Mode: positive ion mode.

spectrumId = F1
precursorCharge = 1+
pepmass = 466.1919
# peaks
72.0813 ... 35;
85.0288 ... 7 = C4H5O2+;
97.0290 ... 10 = C5H5O2+;
103.9537 ... 4;
107.0492 ... 50 = C7H7O+;
115.0382 ... 5 = C5H7O3+;
118.0863 ... 100;
121.0646 ... 7 = C8H9O+;
132.1021 ... 7;
137.0595 ... 35 = C8H9O2+;
209.0812 ... 5 = C11H13O4+;
229.7344 ... 6;
258.8009 ... 5;
285.9686 ... 6;
303.0495 ... 32;
304.0530 ... 54;
304.1173 ... 6 = C16H18NO5+;
463.3752 ... 5
Best ion formula, uncertain: C19H32NO12+. RT 1.9 min.

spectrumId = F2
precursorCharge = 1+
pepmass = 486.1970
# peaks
121.0648 ... 100 = C8H9O+;
135.0438 ... 3;
138.0911 ... 82 = C8H12NO+;
139.0387 ... 25 = C7H7O3+;
151.0388 ... 3;
163.0383 ... 1;
261.0751 ... 6 = C14H13O5+;
271.0592 ... 1;
289.0699 ... 14
C22H32NO11+; most likely C22H31NO11 as [M+H]+. No structure assigned. This scan alone may not settle the call. RT 1.9 min.

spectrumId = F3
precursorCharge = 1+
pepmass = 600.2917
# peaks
58.9815 ... 4;
78.9929 ... 7;
125.9977 ... 6;
147.0438 ... 22 = C9H7O2+;
192.1153 ... 6 = C12H16O2+•;
204.1014 ... 41 = C12H14NO2+;
336.9721 ... 12;
337.0082 ... 9;
337.0649 ... 6;
366.1083 ... 8 = C19H16N3O5+;
366.1532 ... 12;
427.1776 ... 7;
438.2371 ... 13 = C25H32N3O4+;
454.2510 ... 6;
600.2904 ... 100 = C31H42N3O9+ (precursor)
Best ion formula, uncertain: C31H42N3O9+. RT 2.0 min.

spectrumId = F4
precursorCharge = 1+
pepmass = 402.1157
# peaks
81.0338 ... 1;
85.0289 ... 2;
95.0494 ... 4 = C6H7O+;
113.0155 ... 3;
123.0441 ... 4;
131.0258 ... 2;
141.0099 ... 8 = C7H6ClO+;
145.0493 ... 2;
151.0389 ... 23 = C8H7O3+;
159.0204 ... 4 = C7H8ClO2+;
169.0050 ... 13 = C8H6ClO2+;
169.0497 ... 2;
187.0154 ... 100 = C8H8ClO3+;
205.0260 ... 25 = C8H10ClO4+;
331.0578 ... 2
Tentatively OCC1OC(OC2OC=CC3(O)C(O)C(Cl)C(O)C23)C(O)C(O)C1O or a related isomer (C14H21ClO10, [M+NH4]+). Likely class: Organooxygen compounds. RT 2.3 min.
Possible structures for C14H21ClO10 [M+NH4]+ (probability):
0.41 OCC1OC(OC2OC=CC3(O)C(O)C(Cl)C(O)C23)C(O)C(O)C1O
0.59 something else

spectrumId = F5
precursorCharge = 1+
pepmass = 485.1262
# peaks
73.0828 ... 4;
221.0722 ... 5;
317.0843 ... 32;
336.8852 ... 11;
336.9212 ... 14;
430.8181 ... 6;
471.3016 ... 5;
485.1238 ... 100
Best ion formula, uncertain: C19H26NaO13+. RT 2.8 min.

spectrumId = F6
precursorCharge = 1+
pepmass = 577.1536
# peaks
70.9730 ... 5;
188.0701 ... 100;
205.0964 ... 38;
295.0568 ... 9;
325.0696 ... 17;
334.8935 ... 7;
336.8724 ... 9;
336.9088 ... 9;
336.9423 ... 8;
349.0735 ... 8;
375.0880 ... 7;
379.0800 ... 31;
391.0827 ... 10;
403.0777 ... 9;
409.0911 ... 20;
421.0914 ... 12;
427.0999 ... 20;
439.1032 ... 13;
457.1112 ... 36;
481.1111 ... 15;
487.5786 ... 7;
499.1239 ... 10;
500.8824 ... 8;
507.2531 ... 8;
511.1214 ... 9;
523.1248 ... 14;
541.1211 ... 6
Composition C27H29O14+; not identified further. RT 3.3 min.

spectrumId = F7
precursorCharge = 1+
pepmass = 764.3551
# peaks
61.0290 ... 3;
69.0342 ... 4;
69.0705 ... 9 = C5H9+;
73.0290 ... 10 = C3H5O2+;
85.0288 ... 63 = C4H5O2+;
91.0392 ... 4 = C3H7O3+;
97.0285 ... 20 = C5H5O2+;
111.1171 ... 8 = C8H15+;
115.0391 ... 24 = C5H7O3+;
127.0391 ... 28 = C6H7O3+;
133.0493 ... 11 = C5H9O4+;
145.0493 ... 100 = C6H9O4+;
163.0598 ... 40 = C6H11O5+;
163.0726 ... 6;
181.0493 ... 6 = C9H9O4+;
219.1028 ... 3;
228.1343 ... 3;
235.0964 ... 5 = C13H15O4+;
240.0842 ... 4;
241.0706 ... 5 = C11H13O6+;
259.0799 ... 5;
286.2503 ... 3;
289.0915 ... 5 = C12H17O8+;
295.1025 ... 14 = C11H19O9+;
325.1129 ... 24 = C12H21O10+;
354.2434 ... 3;
712.1843 ... 4;
745.6837 ... 5
Best ion formula, uncertain: C31H58NO20+. RT 4.6 min.

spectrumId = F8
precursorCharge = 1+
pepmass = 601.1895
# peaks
61.9156 ... 1;
69.0689 ... 1 = C5H9+;
183.8256 ... 1;
217.0467 ... 1 = C10H10NaO4+;
231.0616 ... 1;
232.0700 ... 11 = C11H13NaO4+•;
233.0782 ... 5 = C11H14NaO4+;
246.0512 ... 1;
247.0581 ... 1 = C11H12NaO5+;
391.0991 ... 13 = C17H20NaO9+;
400.4191 ... 1;
537.6500 ... 1;
570.1698 ... 3 = C27H31NaO12+•;
571.1782 ... 1 = C27H32NaO12+ (CH2O lost);
601.1883 ... 100 = C28H34NaO13+ (precursor)
Best ion formula, uncertain: C28H34NaO13+. This scan alone may not settle the call. RT 4.9 min.

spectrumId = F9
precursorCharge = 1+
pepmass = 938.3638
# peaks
69.9618 ... 5;
97.0288 ... 22 = C5H5O2+;
167.0335 ... 20 = C8H7O4+;
207.0650 ... 40 = C11H11O4+;
239.7961 ... 6;
249.1120 ... 100 = C14H17O4+;
275.0901 ... 7;
321.0970 ... 7 = C16H17O7+;
336.9902 ... 6;
520.8026 ... 6;
719.8195 ... 6;
745.7008 ... 13;
791.7355 ... 6;
871.6565 ... 6
C44H60NO21+; most likely C44H56O21 as [M+NH4]+. No structure assigned. RT 5.0 min.
Possible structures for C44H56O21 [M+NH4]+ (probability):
0.29 COc1cc(C=CC(=O)OCC2(O)COC(OCC3OC(OCC4C(CO)Cc5cc(OC)c(O)c(OC)c5C4c4cc(OC)c(O)c(OC)c4)C(O)C(O)C3O)C2O)cc(OC)c1O
0.71 something else

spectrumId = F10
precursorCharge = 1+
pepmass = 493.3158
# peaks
95.0860 ... 6 = C7H11+;
109.1013 ... 15 = C8H13+;
121.1012 ... 4;
123.1179 ... 3;
129.0902 ... 3;
137.0960 ... 6 = C9H13O+;
151.0751 ... 100 = C9H11O2+;
155.1061 ... 6 = C9H15O2+;
165.0909 ... 20 = C10H13O2+;
167.0699 ... 19 = C9H11O3+;
175.1108 ... 3;
177.0913 ... 14 = C11H13O2+;
189.0923 ... 3;
191.1064 ... 55 = C12H15O2+;
203.1071 ... 3;
205.1220 ... 24 = C13H17O2+;
215.1075 ... 4;
231.1386 ... 6 = C15H19O2+;
259.1691 ... 3;
271.1689 ... 5 = C18H23O2+;
273.1855 ... 5 = C18H25O2+;
303.1941 ... 7;
337.0684 ... 5;
337.1048 ... 6;
411.2867 ... 4;
429.3024 ... 10;
439.2790 ... 4;
457.2971 ... 6
C28H45O7+; most likely C28H44O7 as [M+H]+. No structure assigned. Likely class: Prenol lipids. RT 5.3 min.

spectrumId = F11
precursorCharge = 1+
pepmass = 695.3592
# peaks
85.0396 ... 5;
89.9494 ... 6;
99.0744 ... 6;
121.8313 ... 5;
409.8553 ... 7;
435.7772 ... 7;
470.3028 ... 8;
514.2911 ... 9 = C28H43NaO7+•;
515.2946 ... 16;
560.1578 ... 8;
633.3612 ... 34 = C33H54NaO10+ (CH2O3 lost);
649.3546 ... 32 = C33H54NaO11+ (CH2O2 lost);
677.3503 ... 78 = C34H54NaO12+ (H2O lost);
695.3595 ... 100 = C34H56NaO13+ (precursor)
Best ion formula, uncertain: C34H56NaO13+. This scan alone may not settle the call. RT 5.3 min.

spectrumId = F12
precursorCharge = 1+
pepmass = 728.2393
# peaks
67.0925 ... 4;
97.0286 ... 100 = C5H5O2+;
112.0361 ... 5;
128.8491 ... 4;
137.0230 ... 45 = C7H5O3+;
151.8189 ... 5;
171.1569 ... 5;
233.0443 ... 28 = C12H9O5+;
251.0561 ... 8;
269.0649 ... 9 = C12H13O7+;
337.0849 ... 9;
337.1200 ... 15;
337.1561 ... 7;
340.9460 ... 5 = C4H5O18+;
365.1513 ... 5;
517.1096 ... 7;
520.4438 ... 5
Best ion formula, uncertain: C32H42NO18+. RT 5.6 min.

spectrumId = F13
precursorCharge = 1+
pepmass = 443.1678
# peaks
60.9488 ... 5;
64.0715 ... 6;
165.0913 ... 23 = C10H13O2+;
176.7998 ... 7;
232.0700 ... 57 = C11H13NaO4+•;
272.7011 ... 9;
337.0999 ... 15;
337.1386 ... 10;
383.1493 ... 11 = C22H23O6+ (H5NaO2 lost);
406.0131 ... 7;
443.1684 ... 100 = C22H28NaO8+ (precursor)
Composition C22H28NaO8+; not identified further. This scan alone may not settle the call. RT 5.7 min.

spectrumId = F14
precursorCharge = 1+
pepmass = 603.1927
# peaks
69.0341 ... 5 = C4H5O+;
85.0287 ... 5 = C4H5O2+;
87.0444 ... 5 = C4H7O2+;
97.0285 ... 5 = C5H5O2+;
129.0746 ... 3;
132.9167 ... 4;
133.0498 ... 4 = C5H9O4+;
147.0438 ... 100 = C9H7O2+;
165.0548 ... 9 = C9H9O3+;
291.0865 ... 5 = C15H15O6+;
309.0967 ... 31 = C15H17O7+;
337.0891 ... 6;
337.1260 ... 12;
337.1824 ... 6;
349.8351 ... 5;
408.0828 ... 4
Best ion formula, uncertain: C26H35O16+. RT 5.9 min.

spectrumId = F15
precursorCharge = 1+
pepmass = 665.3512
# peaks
142.0278 ... 4;
293.6983 ... 4;
396.7745 ... 4;
440.2058 ... 7;
453.2093 ... 27 = C21H34NaO9+;
496.2690 ... 23;
497.2717 ... 40 = C24H42NaO9+;
552.3329 ... 11;
553.3333 ... 20 = C28H50NaO9+;
609.4030 ... 14;
665.3494 ... 100 = C33H54NaO12+ (precursor)
Best ion formula, uncertain: C33H54NaO12+. This scan alone may not settle the call. RT 7.5 min.

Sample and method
Source: Thunbergia mysorensis
Mass spectrometer: Orbitrap Fusion
Material: stem
Setting: botanical garden, adult live plants
Study: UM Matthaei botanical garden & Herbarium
Tags: Plant peptides
